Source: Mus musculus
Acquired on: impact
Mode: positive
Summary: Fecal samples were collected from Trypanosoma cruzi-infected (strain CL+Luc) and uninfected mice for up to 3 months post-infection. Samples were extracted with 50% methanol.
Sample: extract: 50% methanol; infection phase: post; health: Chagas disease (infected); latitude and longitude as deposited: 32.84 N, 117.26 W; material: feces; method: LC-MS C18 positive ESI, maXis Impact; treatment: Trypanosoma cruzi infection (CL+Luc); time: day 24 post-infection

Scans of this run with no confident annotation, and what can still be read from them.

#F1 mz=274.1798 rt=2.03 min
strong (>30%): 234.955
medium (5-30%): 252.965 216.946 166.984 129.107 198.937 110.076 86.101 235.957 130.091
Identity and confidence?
Tentative composition C12H24N3O4+. The call may need more than this one scan. Some main peaks are unassigned, so the spectrum may be mixed.

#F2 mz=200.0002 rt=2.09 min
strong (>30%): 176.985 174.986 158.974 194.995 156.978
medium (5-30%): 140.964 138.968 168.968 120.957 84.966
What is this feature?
Likely inorganic or metal-containing ion. Estimated probability 0.80.

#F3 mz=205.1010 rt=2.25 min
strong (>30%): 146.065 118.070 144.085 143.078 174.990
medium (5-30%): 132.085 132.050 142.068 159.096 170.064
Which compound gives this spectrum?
C11H13N2O2+; most likely C11H12N2O2 as [M+H]+. No structure assigned. Some main peaks are unassigned, so the spectrum may be mixed.

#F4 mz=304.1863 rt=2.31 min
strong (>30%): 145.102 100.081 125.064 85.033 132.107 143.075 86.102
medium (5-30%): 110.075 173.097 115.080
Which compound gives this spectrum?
Formula: undetermined. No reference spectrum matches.

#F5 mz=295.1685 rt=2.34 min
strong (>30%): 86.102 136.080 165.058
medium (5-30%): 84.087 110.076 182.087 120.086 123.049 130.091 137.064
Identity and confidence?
Tentative composition C15H23N2O4+. A better scan would help confirm this. Some main peaks are unassigned, so the spectrum may be mixed.

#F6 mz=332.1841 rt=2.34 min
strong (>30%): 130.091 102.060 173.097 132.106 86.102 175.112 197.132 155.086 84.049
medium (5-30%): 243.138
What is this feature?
C14H26N3O6+; most likely C14H25N3O6 as [M+H]+. No structure assigned. Some main peaks are unassigned, so the spectrum may be mixed.

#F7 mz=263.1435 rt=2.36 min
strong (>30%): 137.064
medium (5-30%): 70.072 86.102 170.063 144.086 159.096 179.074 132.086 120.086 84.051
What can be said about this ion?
Ranked ion formulas (unconfirmed): C11H23N2O3S+ (54% of fragment height). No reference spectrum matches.

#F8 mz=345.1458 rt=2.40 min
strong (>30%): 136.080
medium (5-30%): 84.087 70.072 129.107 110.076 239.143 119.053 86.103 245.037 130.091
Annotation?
Ion formula C18H21N2O5+; adduct and structure open. Some main peaks are unassigned, so the spectrum may be mixed.

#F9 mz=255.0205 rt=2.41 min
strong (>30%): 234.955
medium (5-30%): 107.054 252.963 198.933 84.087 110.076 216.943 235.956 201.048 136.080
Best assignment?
Likely inorganic or metal-containing ion. Estimated probability 0.80.

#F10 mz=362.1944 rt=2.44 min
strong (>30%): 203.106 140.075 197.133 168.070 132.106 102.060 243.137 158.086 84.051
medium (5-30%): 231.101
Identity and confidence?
C15H28N3O7+; most likely C15H27N3O7 as [M+H]+. No structure assigned.

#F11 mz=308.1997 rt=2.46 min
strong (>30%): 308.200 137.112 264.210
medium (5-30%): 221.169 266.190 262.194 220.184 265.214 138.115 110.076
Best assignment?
Tentative composition C16H26N3O3+. A better scan would help confirm this.

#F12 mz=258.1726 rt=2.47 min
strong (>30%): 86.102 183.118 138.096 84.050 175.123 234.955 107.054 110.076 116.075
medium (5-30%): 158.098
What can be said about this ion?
Formula: undetermined. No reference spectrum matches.

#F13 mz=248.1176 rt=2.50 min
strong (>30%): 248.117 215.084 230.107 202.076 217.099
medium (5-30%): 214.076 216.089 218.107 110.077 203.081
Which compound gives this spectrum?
Precursor loses H2O to 230.107, CH2O to 218.107, C2H6O to 202.076. Formula: undetermined. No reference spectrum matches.

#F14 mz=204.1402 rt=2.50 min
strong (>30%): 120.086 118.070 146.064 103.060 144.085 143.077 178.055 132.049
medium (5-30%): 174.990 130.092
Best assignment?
Tentative composition C13H18NO+. The call may need more than this one scan. Some main peaks are unassigned, so the spectrum may be mixed.

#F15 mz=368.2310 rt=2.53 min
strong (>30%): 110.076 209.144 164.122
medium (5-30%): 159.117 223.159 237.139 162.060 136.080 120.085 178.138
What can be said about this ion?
Ion formula C17H30N5O4+; adduct and structure open. Some main peaks are unassigned, so the spectrum may be mixed.

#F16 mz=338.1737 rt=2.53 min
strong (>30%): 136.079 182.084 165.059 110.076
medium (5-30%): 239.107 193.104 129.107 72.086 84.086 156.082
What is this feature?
Tentative composition C16H24N3O5+. Some main peaks are unassigned, so the spectrum may be mixed.

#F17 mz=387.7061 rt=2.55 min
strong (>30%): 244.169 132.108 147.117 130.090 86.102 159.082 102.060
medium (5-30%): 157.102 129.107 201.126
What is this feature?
Formula: undetermined. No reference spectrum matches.

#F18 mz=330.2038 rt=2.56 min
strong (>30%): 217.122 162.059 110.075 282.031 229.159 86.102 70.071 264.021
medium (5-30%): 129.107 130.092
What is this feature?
Likely calcium adduct ion: CaC15H34N2OS+. Estimated probability 0.50.

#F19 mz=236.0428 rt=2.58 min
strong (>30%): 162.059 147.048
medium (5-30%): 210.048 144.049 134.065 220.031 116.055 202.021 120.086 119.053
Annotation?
Ranked ion formulas (unconfirmed): C8H14NO3S2+ (48% of fragment height). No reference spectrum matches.

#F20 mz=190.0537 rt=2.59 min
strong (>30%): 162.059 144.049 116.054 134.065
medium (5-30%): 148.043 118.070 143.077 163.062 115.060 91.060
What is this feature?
Likely metal adduct ion. Estimated probability 0.68.

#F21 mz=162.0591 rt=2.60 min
strong (>30%): 116.054 [C5H10NS+ loss of CH2O2] 144.049 [C6H10NOS+ loss of H2O] 162.059 [C6H12NO2S+ (precursor)] 134.065 [C5H12NOS+ loss of CO] 89.044
medium (5-30%): 107.054 [C4H11OS+ loss of C2HNO] 117.061 133.057 145.055 106.070 [C4H12NS+ loss of C2O2]
What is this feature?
Tentative composition C6H12NO2S+. A better scan would help confirm this. Estimated probability 0.90.

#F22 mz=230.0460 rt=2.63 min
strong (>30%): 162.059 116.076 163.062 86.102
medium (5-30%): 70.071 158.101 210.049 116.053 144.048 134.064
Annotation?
Tentative composition C7H13NNaO4S+. This ion alone may not settle the call.

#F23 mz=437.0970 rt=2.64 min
strong (>30%): 230.046 [C12H8NO4+] 162.059
medium (5-30%): 282.032 231.049 264.021 208.064 190.054
weak (<5%): 163.062
Identity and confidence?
Tentative composition C20H18N2NaO8+. Estimated probability 0.87.

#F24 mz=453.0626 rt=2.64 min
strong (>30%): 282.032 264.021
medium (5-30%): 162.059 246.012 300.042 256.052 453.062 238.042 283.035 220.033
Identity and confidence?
Ranked ion formulas (unconfirmed): C18H17N2O10S+ (93% of fragment height). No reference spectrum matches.

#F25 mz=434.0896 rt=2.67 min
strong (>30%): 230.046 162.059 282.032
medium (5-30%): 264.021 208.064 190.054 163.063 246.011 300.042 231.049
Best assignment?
Ranked ion formulas (unconfirmed): C15H20N3O10S+ (94% of fragment height). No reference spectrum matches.

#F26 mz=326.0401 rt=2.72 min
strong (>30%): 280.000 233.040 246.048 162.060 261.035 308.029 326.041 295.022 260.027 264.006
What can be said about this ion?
Ion formula C11H12N5O3S2+; adduct and structure open.

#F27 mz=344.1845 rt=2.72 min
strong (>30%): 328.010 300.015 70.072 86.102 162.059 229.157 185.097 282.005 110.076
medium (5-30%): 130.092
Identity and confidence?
Tentative composition C15H26N3O6+. The call may need more than this one scan. Some main peaks are unassigned, so the spectrum may be mixed.

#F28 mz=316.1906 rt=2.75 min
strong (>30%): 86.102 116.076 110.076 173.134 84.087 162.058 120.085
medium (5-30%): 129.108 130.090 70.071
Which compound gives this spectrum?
Formula: undetermined. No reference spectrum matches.

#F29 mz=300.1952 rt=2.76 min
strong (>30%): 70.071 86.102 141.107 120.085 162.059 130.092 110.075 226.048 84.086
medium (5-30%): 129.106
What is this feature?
Tentative composition C14H26N3O4+. A better scan would help confirm this. Some main peaks are unassigned, so the spectrum may be mixed.

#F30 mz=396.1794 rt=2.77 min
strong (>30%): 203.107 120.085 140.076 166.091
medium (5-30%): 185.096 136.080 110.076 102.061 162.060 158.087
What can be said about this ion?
C18H26N3O7+; most likely C18H25N3O7 as [M+H]+. No structure assigned.
